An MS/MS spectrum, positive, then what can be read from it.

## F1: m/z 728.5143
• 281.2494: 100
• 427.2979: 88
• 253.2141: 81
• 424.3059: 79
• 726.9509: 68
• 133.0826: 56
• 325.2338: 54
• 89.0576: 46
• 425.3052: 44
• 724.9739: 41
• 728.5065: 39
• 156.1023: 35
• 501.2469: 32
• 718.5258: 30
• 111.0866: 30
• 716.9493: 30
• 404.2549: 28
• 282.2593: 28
Ion formula probably C36H74NO13+. The call may need more than this one scan. Much of the strong signal is not assigned to this ion. RT 6.7 min.

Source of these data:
Organism: Homo sapiens
Acquired on: maXis
Clinical group: healthy
Method: C18 positive ESI, maXis Q-TOF
Material: skin swab, Face
Time: week 9
Treatment: personal products resumed
Data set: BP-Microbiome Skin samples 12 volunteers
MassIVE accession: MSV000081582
